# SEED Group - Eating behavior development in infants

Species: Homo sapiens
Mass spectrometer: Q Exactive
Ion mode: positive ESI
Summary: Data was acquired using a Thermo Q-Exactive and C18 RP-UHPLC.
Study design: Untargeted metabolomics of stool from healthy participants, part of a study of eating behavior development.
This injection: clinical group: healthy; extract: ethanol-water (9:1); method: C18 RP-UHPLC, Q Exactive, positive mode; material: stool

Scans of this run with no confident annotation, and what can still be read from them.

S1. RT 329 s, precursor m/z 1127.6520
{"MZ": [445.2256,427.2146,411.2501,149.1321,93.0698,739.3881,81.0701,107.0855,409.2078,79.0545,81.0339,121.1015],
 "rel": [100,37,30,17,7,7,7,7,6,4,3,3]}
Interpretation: By mass alone: 149.1321 C11H17+, 107.0855 C8H11+, 93.0698 C7H9+, 81.0701 C6H9+.

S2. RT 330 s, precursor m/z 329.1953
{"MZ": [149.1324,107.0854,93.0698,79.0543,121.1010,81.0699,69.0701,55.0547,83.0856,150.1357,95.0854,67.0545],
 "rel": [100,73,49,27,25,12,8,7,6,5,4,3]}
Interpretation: Likely formula C17H28O6 ([M+H]+, ion C17H29O6+). Class: Carboxylic acids and derivatives.
Fragment ions: m/z 149.1324 C11H17+ (loss of C6H12O6); m/z 121.1010 C9H13+; m/z 107.0854 C8H11+; m/z 95.0854 C7H11+; m/z 93.0698 C7H9+; m/z 83.0856 C6H11+; m/z 81.0699 C6H9+; m/z 79.0543 C6H7+; m/z 69.0701 C5H9+; m/z 55.0547 C4H7+

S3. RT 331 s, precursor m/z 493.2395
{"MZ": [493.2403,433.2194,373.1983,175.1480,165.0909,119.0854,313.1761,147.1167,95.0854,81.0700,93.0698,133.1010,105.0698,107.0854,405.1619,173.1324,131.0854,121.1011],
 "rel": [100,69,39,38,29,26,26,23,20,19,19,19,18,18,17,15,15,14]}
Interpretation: Likely formula C24H38O9 ([M+Na]+, ion C24H38NaO9+).
Fragment ions: m/z 493.2403 C24H38NaO9+ (precursor); m/z 433.2194 C22H34NaO7+ (loss of C2H4O2); m/z 373.1983 C20H30NaO5+ (loss of C4H8O4); m/z 313.1761 C18H26NaO3+ (loss of C6H12O6); m/z 175.1480 C13H19+; m/z 173.1324 C13H17+; m/z 165.0909 C10H13O2+; m/z 147.1167 C11H15+; m/z 131.0854 C10H11+; m/z 121.1011 C9H13+; m/z 119.0854 C9H11+; m/z 107.0854 C8H11+; m/z 105.0698 C8H9+; m/z 95.0854 C7H11+; m/z 93.0698 C7H9+; m/z 81.0700 C6H9+

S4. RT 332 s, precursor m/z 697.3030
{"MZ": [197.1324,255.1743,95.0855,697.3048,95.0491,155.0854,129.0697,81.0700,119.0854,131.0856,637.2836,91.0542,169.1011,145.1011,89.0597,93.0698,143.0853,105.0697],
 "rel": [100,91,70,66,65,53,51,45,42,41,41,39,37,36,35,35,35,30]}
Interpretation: Tentative formulas, best first: C27H54O18P+ (score 0.49, explains 100%); C29H49N2O17+ (score 0.49, explains 100%). Precursor loses C2H4O2 to 637.2836. By mass alone: 169.1011 C13H13+, 155.0854 C12H11+, 145.1011 C11H13+, 143.0853 C11H11+, 131.0856 C10H11+, 129.0697 C10H9+, 119.0854 C9H11+, 105.0697 C8H9+, 95.0855 C7H11+, 93.0698 C7H9+, 91.0542 C7H7+, 89.0597 C4H9O2+, 81.0700 C6H9+.

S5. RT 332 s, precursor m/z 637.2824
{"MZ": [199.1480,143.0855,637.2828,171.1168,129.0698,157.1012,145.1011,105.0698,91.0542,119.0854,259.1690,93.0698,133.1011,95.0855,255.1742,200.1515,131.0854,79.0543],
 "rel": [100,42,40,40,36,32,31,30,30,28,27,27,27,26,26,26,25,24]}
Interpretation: Best ion formula, uncertain: C30H46NaO13+.
Fragment ions: m/z 637.2828 C30H46NaO13+ (precursor); m/z 259.1690 C17H23O2+; m/z 255.1742 C18H23O+; m/z 199.1480 C15H19+; m/z 171.1168 C13H15+; m/z 157.1012 C12H13+; m/z 145.1011 C11H13+; m/z 143.0855 C11H11+; m/z 131.0854 C10H11+; m/z 129.0698 C10H9+; m/z 119.0854 C9H11+; m/z 105.0698 C8H9+; m/z 95.0855 C7H11+; m/z 93.0698 C7H9+; m/z 91.0542 C7H7+; m/z 79.0543 C6H7+

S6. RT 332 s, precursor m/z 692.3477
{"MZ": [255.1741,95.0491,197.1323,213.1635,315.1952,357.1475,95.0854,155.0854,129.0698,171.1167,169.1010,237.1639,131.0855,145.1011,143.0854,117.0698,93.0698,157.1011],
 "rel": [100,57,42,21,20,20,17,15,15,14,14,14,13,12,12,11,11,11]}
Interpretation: Tentative formulas, best first: C32H54NO15+ (score 0.46, explains 100%). By mass alone: 171.1167 C13H15+, 169.1010 C13H13+, 157.1011 C12H13+, 155.0854 C12H11+, 145.1011 C11H13+, 143.0854 C11H11+, 131.0855 C10H11+, 129.0698 C10H9+, 117.0698 C9H9+, 95.0854 C7H11+, 93.0698 C7H9+.

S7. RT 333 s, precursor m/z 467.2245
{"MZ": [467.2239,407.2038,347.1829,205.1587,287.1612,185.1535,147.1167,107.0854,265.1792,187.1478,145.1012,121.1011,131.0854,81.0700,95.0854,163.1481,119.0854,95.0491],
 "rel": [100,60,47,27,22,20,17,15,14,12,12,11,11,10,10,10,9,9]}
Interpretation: Likely formula C22H36O9 ([M+Na]+, ion C22H36NaO9+).
Fragment ions: m/z 467.2239 C22H36NaO9+ (precursor); m/z 407.2038 C20H32NaO7+ (loss of C2H4O2); m/z 347.1829 C18H28NaO5+ (loss of C4H8O4); m/z 287.1612 C16H24NaO3+ (loss of C6H12O6); m/z 265.1792 C16H25O3+; m/z 205.1587 C14H21O+; m/z 187.1478 C14H19+; m/z 185.1535 C11H21O2+; m/z 163.1481 C12H19+; m/z 147.1167 C11H15+; m/z 145.1012 C11H13+; m/z 131.0854 C10H11+; m/z 121.1011 C9H13+; m/z 119.0854 C9H11+; m/z 107.0854 C8H11+; m/z 95.0854 C7H11+; m/z 95.0491 C6H7O+; m/z 81.0700 C6H9+

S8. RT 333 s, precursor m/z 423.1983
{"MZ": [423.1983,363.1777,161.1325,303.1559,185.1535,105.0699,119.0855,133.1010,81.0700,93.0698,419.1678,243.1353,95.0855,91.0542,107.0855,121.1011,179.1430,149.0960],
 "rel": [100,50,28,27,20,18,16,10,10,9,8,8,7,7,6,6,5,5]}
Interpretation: Best ion formula, uncertain: C22H31O8+. Possibly formed in the source.
Fragment ions: m/z 423.1983 C22H31O8+ (precursor); m/z 185.1535 C11H21O2+; m/z 179.1430 C12H19O+; m/z 161.1325 C12H17+; m/z 149.0960 C10H13O+; m/z 121.1011 C9H13+; m/z 119.0855 C9H11+; m/z 107.0855 C8H11+; m/z 105.0699 C8H9+; m/z 95.0855 C7H11+; m/z 93.0698 C7H9+; m/z 91.0542 C7H7+; m/z 81.0700 C6H9+

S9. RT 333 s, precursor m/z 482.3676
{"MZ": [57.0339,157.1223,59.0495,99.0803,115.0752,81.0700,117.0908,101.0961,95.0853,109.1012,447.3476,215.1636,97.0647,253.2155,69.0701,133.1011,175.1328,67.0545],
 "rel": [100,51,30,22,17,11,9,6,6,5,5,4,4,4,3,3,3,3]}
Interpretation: Likely formula C24H48O8 ([M+NH4]+, ion C24H52NO8+).
Fragment ions: m/z 215.1636 C12H23O3+; m/z 157.1223 C9H17O2+; m/z 117.0908 C6H13O2+; m/z 115.0752 C6H11O2+; m/z 109.1012 C8H13+; m/z 101.0961 C6H13O+; m/z 99.0803 C6H11O+; m/z 95.0853 C7H11+; m/z 81.0700 C6H9+; m/z 59.0495 C3H7O+; m/z 57.0339 C3H5O+
Candidates for C24H48O8 [M+NH4]+, with the chance of each: 0.10 C=CCOCC(C)OCC(C)OCC(C)OCC(C)OCC(C)OCC(C)OCC(C)O (in silico); 0.08 1,5,9,13,17,21,25,29-octaoxacyclodotriacontane, C1COCCCOCCCOCCCOCCCOCCCOCCCOCCCOC1; 0.82 other

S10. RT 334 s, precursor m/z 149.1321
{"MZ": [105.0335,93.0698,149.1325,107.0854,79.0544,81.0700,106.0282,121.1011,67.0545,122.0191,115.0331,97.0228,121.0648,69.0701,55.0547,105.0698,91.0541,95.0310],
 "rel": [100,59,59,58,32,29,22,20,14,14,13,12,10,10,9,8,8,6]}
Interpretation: The ion is C11H17+.
Fragment ions: m/z 149.1325 C11H17+ (precursor); m/z 121.1011 C9H13+ (loss of C2H4); m/z 107.0854 C8H11+ (loss of C3H6); m/z 105.0698 C8H9+ (loss of C3H8); m/z 93.0698 C7H9+ (loss of C4H8); m/z 91.0541 C7H7+ (loss of C4H10); m/z 81.0700 C6H9+ (loss of C5H8); m/z 79.0544 C6H7+ (loss of C5H10); m/z 69.0701 C5H9+ (loss of C6H8); m/z 67.0545 C5H7+ (loss of C6H10); m/z 55.0547 C4H7+ (loss of C7H10)

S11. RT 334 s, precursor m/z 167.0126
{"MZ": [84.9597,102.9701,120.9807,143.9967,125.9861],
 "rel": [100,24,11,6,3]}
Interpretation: Reads as calcium adduct ion (CaC5H7N2O2+).

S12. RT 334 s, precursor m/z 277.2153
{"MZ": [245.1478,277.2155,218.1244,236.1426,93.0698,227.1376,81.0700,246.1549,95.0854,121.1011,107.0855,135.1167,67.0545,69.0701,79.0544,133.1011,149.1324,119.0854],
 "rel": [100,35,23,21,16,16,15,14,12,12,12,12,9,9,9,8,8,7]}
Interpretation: The ion is C18H29O2+. Much of the strong signal is not assigned to this ion.

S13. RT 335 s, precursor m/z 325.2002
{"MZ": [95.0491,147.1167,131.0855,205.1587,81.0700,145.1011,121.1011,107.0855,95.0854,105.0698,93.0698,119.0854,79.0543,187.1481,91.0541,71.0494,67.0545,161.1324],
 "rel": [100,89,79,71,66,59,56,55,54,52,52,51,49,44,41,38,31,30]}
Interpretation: Likely formula C18H28O5 ([M+H]+, ion C18H29O5+). This scan alone may not settle the call.
Fragment ions: m/z 205.1587 C14H21O+ (loss of C4H8O4); m/z 187.1481 C14H19+ (loss of C4H10O5); m/z 161.1324 C12H17+ (loss of C6H12O5); m/z 147.1167 C11H15+ (loss of C7H14O5); m/z 145.1011 C11H13+ (loss of C7H16O5); m/z 131.0855 C10H11+ (loss of C8H18O5); m/z 121.1011 C9H13+; m/z 119.0854 C9H11+; m/z 107.0855 C8H11+; m/z 105.0698 C8H9+; m/z 95.0854 C7H11+; m/z 95.0491 C6H7O+; m/z 93.0698 C7H9+; m/z 91.0541 C7H7+; m/z 81.0700 C6H9+; m/z 79.0543 C6H7+; m/z 71.0494 C4H7O+; m/z 67.0545 C5H7+

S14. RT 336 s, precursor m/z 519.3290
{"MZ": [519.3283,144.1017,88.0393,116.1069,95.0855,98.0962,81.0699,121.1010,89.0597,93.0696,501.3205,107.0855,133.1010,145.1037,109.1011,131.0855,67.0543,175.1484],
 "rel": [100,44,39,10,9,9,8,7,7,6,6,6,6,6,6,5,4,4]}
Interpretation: Tentative formulas, best first: C25H47N2O9+ (score 0.10, explains 92%). Precursor loses H2O to 501.3205. By mass alone: 131.0855 C10H11+, 121.1010 C9H13+, 109.1011 C8H13+, 107.0855 C8H11+, 98.0962 C6H12N+, 95.0855 C7H11+, 93.0696 C7H9+, 89.0597 C4H9O2+, 88.0393 C3H6NO2+, 81.0699 C6H9+, 67.0543 C5H7+.

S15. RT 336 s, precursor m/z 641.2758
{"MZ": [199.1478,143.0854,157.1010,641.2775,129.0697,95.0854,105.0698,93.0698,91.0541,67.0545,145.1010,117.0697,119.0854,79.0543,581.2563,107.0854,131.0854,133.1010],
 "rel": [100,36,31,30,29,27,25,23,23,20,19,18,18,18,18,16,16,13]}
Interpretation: Tentative formulas, best first: C26H45N2O16+ (score 0.29, explains 100%); C31H45O14+ (score 0.11, explains 97%). Precursor loses C2H4O2 to 581.2563. By mass alone: 157.1010 C12H13+, 145.1010 C11H13+, 143.0854 C11H11+, 131.0854 C10H11+, 129.0697 C10H9+, 119.0854 C9H11+, 117.0697 C9H9+, 107.0854 C8H11+, 105.0698 C8H9+, 95.0854 C7H11+, 93.0698 C7H9+, 91.0541 C7H7+, 79.0543 C6H7+, 67.0545 C5H7+.
